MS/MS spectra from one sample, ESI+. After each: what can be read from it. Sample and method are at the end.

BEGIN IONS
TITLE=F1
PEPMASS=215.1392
53.0384 539 C4H5+ loss of C6H14N2O3
61.0281 999 C2H5O2+ loss of C8H14N2O
67.0539 218 C5H7+ loss of C5H12N2O3
68.9968 112 C3HO2+ loss of C7H18N2O
72.0804 614 C4H10N+ loss of C6H9NO3
79.0539 174 C6H7+ loss of C4H12N2O3
81.0332 447 C5H5O+ loss of C5H14N2O2
95.0489 242 C6H7O+ loss of C4H12N2O2
99.0438 53 C5H7O2+ loss of C5H12N2O
105.0332 121 C7H5O+ loss of C3H14N2O2
109.0281 660 C6H5O2+ loss of C4H14N2O
123.0439 364 C7H7O2+ loss of C3H12N2O
133.0283 47
137.0232 290
151.0389 128
155.0338 372
END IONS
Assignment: Best ion formula, uncertain: C10H19N2O3+. Confidence 0.79. Retention time: 1.0 min.

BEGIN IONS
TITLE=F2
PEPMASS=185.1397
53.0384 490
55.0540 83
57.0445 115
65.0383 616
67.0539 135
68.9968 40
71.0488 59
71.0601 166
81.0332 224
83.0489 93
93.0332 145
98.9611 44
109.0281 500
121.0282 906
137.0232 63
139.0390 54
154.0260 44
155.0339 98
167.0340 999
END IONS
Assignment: Fragments with one fitting formula: 71.0601 C3H7N2+, 57.0445 C2H5N2+. No confident formula. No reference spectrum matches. Retention time: 1.3 min.

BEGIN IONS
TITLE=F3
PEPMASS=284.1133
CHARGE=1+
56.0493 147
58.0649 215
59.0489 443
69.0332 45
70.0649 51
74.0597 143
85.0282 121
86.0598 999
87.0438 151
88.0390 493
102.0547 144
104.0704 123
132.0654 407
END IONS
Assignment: Ranked ion formulas (unconfirmed): C13H18NO6+ 0.76. Assuming C13H18NO6+: main product ions: 132.0654 C5H10NO3+, 104.0704 C4H10NO2+, 102.0547 C4H8NO2+, 88.0390 C3H6NO2+, 87.0438 C4H7O2+, 86.0598 C4H8NO+, 85.0282 C4H5O2+, 74.0597 C3H8NO+, 70.0649 C4H8N+, 69.0332 C4H5O+, 59.0489 C3H7O+, 58.0649 C3H8N+, 56.0493 C3H6N+. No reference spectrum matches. Retention time: 1.3 min.

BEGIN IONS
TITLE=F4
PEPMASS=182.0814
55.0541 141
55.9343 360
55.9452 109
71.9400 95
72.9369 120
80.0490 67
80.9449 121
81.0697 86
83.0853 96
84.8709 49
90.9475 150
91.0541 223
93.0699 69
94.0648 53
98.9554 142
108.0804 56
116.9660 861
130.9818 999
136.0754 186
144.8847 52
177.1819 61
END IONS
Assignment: Likely formula C9H11NO3 ([M+H]+, ion C9H12NO3+). Some main peaks are unassigned, so the spectrum may be mixed. Retention time: 1.6 min.

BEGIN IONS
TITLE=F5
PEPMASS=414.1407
79.0535 62 C6H7+
91.0540 230 C7H7+
119.0489 999 C8H7O+
126.1433 48
136.0615 294 C5H6N5+
147.0438 248 C9H7O2+
173.0909 43 C7H13N2O3+
275.7547 48
282.0992 336 C16H14N2O3+•
291.9399 55
END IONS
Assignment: Best ion formula, uncertain: C19H20N5O6+. Confidence 0.63. Retention time: 2.3 min.
Candidates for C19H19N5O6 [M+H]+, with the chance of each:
  Nc1ncnc2c1ncn2C1OC(COC(=O)C=Cc2ccc(O)cc2)C(O)C1O (46%)
  other (54%)

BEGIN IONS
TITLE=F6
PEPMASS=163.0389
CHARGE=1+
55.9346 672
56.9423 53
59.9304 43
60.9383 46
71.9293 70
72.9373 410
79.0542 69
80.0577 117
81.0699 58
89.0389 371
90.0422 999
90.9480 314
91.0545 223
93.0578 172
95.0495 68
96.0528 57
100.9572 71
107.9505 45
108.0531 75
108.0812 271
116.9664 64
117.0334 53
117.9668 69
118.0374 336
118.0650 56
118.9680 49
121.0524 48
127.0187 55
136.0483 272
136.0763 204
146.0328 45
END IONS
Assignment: Best ion formula, uncertain: C9H7O3+. Some main peaks are unassigned, so the spectrum may be mixed. Retention time: 2.3 min.

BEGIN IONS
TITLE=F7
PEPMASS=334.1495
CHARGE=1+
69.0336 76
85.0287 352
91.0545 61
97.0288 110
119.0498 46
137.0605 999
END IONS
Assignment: Composition C14H24NO8+; not identified further. A better scan would help confirm this. Retention time: 2.4 min.

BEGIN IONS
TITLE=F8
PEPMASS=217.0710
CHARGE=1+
55.9344 42
57.0697 143 C4H9+ loss of C5H4O6
67.0539 316 C5H7+ loss of C4H6O6
85.0645 999 C5H9O+ loss of C4H4O5
95.0489 59 C6H7O+ loss of C3H6O5
131.0699 112 C6H11O3+ loss of C3H2O3
END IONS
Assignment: Best ion formula, uncertain: C9H13O6+. Confidence 0.58. Retention time: 2.4 min.

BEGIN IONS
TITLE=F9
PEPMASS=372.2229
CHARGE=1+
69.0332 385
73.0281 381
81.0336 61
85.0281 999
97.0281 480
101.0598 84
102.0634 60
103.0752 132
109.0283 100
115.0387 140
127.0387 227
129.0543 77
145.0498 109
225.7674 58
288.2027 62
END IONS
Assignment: Ranked ion formulas (unconfirmed): C15H34NO9+ 0.89. Top candidate: [M+NH4]+ of C15H30O9. Assuming C15H34NO9+: fragments: 145.0498 C6H9O4+, 129.0543 C6H9O3+, 127.0387 C6H7O3+, 115.0387 C5H7O3+, 109.0283 C6H5O2+, 103.0752 C5H11O2+, 101.0598 C5H9O2+, 97.0281 C5H5O2+, 85.0281 C4H5O2+, 81.0336 C5H5O+, 73.0281 C3H5O2+, 69.0332 C4H5O+. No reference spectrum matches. Retention time: 2.4 min.

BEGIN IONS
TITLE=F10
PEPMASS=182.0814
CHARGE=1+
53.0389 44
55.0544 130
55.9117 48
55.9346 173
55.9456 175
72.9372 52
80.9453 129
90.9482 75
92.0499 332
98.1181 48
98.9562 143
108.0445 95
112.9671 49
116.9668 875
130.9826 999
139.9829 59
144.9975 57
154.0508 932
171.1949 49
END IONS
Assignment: Losses from the precursor: C2H4 to 154.0508. Fragments with one fitting formula: 108.0445 C6H6NO+, 55.0544 C4H7+. No confident formula. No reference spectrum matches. Retention time: 2.5 min.

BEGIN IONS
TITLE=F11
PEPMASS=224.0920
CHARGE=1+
55.0543 109 C4H7+ loss of C7H7NO4
55.9348 94
65.0388 121 C5H5+ loss of C6H9NO4
66.0420 102
69.0341 47 C4H5O+ loss of C7H9NO3
79.0544 436 C6H7+ loss of C5H7NO4
80.0578 471
91.0544 94 C7H7+ loss of C4H7NO4
92.0576 59
93.0338 100 C6H5O+ loss of C5H9NO3
94.0372 126
95.0496 62 C6H7O+ loss of C5H7NO3
105.1317 49
106.0652 72 C7H8N+ loss of C4H6O4
107.0496 215 C7H7O+ loss of C4H7NO3
107.0687 102
108.0531 220
112.0399 172 C5H6NO2+ loss of C6H8O2
113.0432 146
120.0679 54
133.0846 110
134.0606 438 C8H8NO+ loss of C3H6O3
135.0642 999 C5H11O4+ loss of C6H3N
136.0486 225
148.0505 50
148.0726 72
161.0798 262
163.0592 206
179.0910 260
END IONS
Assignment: Likely formula C11H13NO4 ([M+H]+, ion C11H14NO4+). Confidence 0.80. Retention time: 2.6 min.

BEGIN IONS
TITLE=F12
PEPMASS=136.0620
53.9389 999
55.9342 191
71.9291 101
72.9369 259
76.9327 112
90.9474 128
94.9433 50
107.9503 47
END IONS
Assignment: Best ion formula, uncertain: C5H6N5+. Some main peaks are unassigned, so the spectrum may be mixed. Retention time: 2.7 min.

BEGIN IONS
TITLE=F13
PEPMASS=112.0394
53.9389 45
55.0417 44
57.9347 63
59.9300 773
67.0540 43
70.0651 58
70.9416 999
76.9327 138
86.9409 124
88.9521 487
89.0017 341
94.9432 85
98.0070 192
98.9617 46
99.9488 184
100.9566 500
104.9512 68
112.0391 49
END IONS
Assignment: Best ion formula, uncertain: C5H6NO2+. May be an in-source fragment. Some main peaks are unassigned, so the spectrum may be mixed. Retention time: 2.8 min.

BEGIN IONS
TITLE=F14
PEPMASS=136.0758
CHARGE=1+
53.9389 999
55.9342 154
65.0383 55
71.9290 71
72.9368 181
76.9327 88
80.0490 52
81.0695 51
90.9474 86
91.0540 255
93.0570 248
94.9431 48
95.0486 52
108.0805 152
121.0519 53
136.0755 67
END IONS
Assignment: Composition C8H10NO+; not identified further. Some main peaks are unassigned, so the spectrum may be mixed. Retention time: 3.2 min.

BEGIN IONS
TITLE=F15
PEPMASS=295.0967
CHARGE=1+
57.0335 108 C3H5O+
64.9655 48
69.0333 119 C4H5O+
85.0281 196 C4H5O2+
123.0440 145 C7H7O2+ loss of C11H8O2
129.0697 214 C10H9+ loss of C8H6O4
135.0441 121 C8H7O2+ loss of C10H8O2
147.0438 73 C9H7O2+ loss of C9H8O2
157.0647 999 C11H9O+ loss of C7H6O3
173.0593 71 C11H9O2+ loss of C7H6O2
185.0598 938 C12H9O2+ loss of C6H6O2
186.0679 303 C12H10O2+•
203.0857 216 C16H11+ loss of C2H4O4
231.0815 128
234.0690 63
249.0904 112 C17H13O2+ loss of CH2O2
277.0876 93
295.0969 407 C18H15O4+ precursor
END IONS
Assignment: Likely formula C18H14O4 ([M+H]+, ion C18H15O4+). Confidence 0.78. Retention time: 3.7 min.
Candidates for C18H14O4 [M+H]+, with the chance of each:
  Oc1ccc(C=Cc2cc(O)c3c(O)cccc3c2)cc1O (in silico) (6%)
  Oc1ccc(C=Cc2cc(O)c(O)c3ccccc23)cc1O (in silico) (4%)
  other (90%)

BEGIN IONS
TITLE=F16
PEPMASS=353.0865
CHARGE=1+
65.0385 81 C5H5+
67.0540 197 C5H7+
69.0334 168 C4H5O+
83.0489 720 C5H7O+
85.0282 205 C4H5O2+
93.0334 235 C6H5O+
95.0490 118 C6H7O+
105.0341 91 C7H5O+
107.0491 416 C7H7O+
111.0439 541 C6H7O2+
120.9555 56
121.0279 80 C7H5O2+
123.0440 525 C7H7O2+
129.0547 156 C6H9O3+
133.0285 601 C8H5O2+
135.0441 91 C8H7O2+
139.0389 140 C7H7O3+
151.0391 377 C8H7O3+
153.1440 52
161.0237 354 C9H5O3+ loss of C7H12O6
163.0394 137 C9H7O3+ loss of C7H10O6
179.0342 999 C9H7O4+ loss of C7H10O5
191.1442 60
END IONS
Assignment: Likely formula C16H16O9 ([M+H]+, ion C16H17O9+). Confidence 0.84. Retention time: 3.8 min.
Candidates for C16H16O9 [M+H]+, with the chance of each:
  Chlorogenoquinone (Not validated), O=C(C=CC1=CC(=O)C(=O)C=C1)OC1CC(O)(C(=O)O)CC(O)C1O (15%)
  other (85%)

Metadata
Sample origin: Piper
Mass spectrometer: Orbitrap ID-X
Study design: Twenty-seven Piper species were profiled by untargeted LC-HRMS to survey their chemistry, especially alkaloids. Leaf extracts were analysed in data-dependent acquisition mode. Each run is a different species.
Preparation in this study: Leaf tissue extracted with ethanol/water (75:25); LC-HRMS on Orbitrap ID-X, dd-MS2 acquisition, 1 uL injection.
Material: leaf
Method: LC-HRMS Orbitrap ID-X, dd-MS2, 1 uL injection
Extract: ethanol/water 75:25
Dataset: Piper Plants LC-HRMS Screening
Accession: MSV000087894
